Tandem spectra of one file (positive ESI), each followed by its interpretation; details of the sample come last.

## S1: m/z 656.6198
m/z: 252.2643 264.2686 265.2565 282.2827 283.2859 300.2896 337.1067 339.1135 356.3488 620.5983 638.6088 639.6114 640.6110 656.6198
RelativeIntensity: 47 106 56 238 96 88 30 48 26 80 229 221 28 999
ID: Composition C40H82NO5+; not identified further. A better scan would help confirm this. RT = 540 s

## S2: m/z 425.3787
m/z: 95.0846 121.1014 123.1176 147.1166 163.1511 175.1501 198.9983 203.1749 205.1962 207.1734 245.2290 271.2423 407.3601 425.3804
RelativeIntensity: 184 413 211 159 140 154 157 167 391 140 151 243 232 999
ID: Composition C30H49O+; not identified further. RT = 540 s

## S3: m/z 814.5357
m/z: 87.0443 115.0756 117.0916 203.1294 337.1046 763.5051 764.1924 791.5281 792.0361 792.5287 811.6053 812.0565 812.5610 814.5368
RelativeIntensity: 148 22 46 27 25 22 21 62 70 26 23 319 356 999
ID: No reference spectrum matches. No formula scored well. Small ions: 117.0916 C6H13O2+, 115.0756 C6H11O2+, 87.0443 C4H7O2+. RT = 542 s

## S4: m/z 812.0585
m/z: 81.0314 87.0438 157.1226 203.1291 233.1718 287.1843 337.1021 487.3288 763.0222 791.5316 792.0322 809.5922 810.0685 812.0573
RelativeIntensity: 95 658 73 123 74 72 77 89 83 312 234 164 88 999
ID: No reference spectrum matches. No formula scored well. Small ions: 157.1226 C9H17O2+, 87.0438 C4H7O2+. RT = 542 s

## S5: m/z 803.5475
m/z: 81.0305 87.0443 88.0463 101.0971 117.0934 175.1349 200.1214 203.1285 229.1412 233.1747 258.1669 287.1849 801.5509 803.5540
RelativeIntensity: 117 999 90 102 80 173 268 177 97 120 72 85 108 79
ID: Tentative composition C48H76NaO8+. A better scan would help confirm this. RT = 543 s.
Fragment ions: m/z 81.0305 C3H6NaO+; m/z 87.0443 C4H7O2+; m/z 101.0971 C6H13O+; m/z 203.1285 C10H19O4+; m/z 229.1412 C10H22NaO4+; m/z 233.1747 C12H25O4+; m/z 287.1849 C15H27O5+

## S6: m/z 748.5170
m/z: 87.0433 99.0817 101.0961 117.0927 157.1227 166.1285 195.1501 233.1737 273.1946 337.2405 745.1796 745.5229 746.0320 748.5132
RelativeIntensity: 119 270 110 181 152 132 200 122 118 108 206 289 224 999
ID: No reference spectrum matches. No formula scored well. Small ions: 157.1227 C9H17O2+, 87.0433 C4H7O2+. RT = 543 s

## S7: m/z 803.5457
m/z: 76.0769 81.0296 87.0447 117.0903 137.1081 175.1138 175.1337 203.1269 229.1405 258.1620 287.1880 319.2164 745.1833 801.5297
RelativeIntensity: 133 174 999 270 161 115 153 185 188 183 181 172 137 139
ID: Tentative composition C48H76NaO8+. A better scan would help confirm this. RT = 544 s.
Fragment ions: m/z 87.0447 C4H7O2+; m/z 117.0903 C6H13O2+; m/z 175.1337 C9H19O3+; m/z 203.1269 C10H19O4+; m/z 229.1405 C10H22NaO4+; m/z 258.1620 C17H22O2+•

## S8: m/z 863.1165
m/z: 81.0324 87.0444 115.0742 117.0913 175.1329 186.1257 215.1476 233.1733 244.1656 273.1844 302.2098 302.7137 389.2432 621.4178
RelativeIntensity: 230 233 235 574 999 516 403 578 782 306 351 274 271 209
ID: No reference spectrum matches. No formula scored well. Small ions: 117.0913 C6H13O2+, 87.0444 C4H7O2+. RT = 545 s

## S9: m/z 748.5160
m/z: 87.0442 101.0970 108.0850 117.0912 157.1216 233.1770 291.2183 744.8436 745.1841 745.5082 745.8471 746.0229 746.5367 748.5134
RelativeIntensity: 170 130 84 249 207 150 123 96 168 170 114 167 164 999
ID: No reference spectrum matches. No formula scored well. Small ions: 117.0912 C6H13O2+, 101.0970 C6H13O+, 87.0442 C4H7O2+. RT = 545 s

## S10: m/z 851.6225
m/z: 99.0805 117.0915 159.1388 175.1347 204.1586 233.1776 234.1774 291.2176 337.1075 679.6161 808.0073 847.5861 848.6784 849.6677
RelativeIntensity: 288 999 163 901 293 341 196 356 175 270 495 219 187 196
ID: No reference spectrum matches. No formula scored well. Small ions: 159.1388 C9H19O2+, 117.0915 C6H13O2+. RT = 545 s

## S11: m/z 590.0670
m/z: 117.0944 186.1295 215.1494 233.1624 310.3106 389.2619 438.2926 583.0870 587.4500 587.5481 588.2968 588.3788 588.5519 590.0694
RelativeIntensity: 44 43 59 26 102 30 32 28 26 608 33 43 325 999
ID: Likely inorganic or metal-containing ion. RT = 547 s

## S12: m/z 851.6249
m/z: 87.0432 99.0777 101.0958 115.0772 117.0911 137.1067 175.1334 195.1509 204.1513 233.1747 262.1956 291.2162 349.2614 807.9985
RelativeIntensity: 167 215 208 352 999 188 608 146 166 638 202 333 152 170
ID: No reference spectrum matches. No formula scored well. Small ions: 137.1067 C8H13N2+, 87.0432 C4H7O2+. RT = 548 s

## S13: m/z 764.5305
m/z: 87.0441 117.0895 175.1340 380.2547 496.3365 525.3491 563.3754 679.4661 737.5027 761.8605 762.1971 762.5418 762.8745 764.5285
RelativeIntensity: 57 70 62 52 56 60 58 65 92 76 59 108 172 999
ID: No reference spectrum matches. No formula scored well. Small ions: 87.0441 C4H7O2+. RT = 550 s

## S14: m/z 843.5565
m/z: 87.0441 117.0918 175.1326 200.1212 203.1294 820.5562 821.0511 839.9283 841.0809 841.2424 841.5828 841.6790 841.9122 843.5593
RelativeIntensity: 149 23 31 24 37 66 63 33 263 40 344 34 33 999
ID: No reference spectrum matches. No formula scored well. Small ions: 117.0918 C6H13O2+, 87.0441 C4H7O2+. RT = 551 s

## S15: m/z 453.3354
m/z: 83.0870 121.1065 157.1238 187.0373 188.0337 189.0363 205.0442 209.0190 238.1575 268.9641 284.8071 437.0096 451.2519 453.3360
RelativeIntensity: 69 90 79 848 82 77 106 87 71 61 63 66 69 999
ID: Tentative composition C30H45O3+. RT = 551 s

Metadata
Sample origin: Homo sapiens
Mass spectrometer: maXis
Study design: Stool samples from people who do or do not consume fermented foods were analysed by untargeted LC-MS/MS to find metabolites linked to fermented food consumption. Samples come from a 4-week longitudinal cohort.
Material: feces
Project: Danone fermentation study
